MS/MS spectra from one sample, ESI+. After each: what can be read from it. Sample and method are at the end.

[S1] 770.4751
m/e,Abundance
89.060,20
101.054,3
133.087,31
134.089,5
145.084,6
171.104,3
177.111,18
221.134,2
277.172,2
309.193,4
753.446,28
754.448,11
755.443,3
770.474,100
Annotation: Precursor loses NH3 to 753.446. Low-mass fragments fit 89.060 C4H9O2+. Often a marker: 89.060 (polyethylene glycol unit); isomers are possible. Retention 173 s.

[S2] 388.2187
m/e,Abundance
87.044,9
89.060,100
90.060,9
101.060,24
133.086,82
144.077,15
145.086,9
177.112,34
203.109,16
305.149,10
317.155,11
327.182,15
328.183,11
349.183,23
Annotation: Low-mass fragments fit 145.086 C7H13O3+, 144.077 C5H10N3O2+, 133.086 C6H13O3+, 101.060 C5H9O2+, 89.060 C4H9O2+, 87.044 C4H7O2+. Often a marker: 133.086 (polyethylene glycol unit), 89.060 (polyethylene glycol unit); isomers are possible. Retention 173 s.

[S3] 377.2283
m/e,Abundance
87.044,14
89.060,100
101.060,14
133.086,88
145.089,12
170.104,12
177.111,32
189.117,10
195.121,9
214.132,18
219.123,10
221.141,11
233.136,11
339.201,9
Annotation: Low-mass fragments fit 133.086 C6H13O3+, 101.060 C5H9O2+, 89.060 C4H9O2+, 87.044 C4H7O2+. Often a marker: 133.086 (polyethylene glycol unit), 89.060 (polyethylene glycol unit); isomers are possible. Retention 173 s.
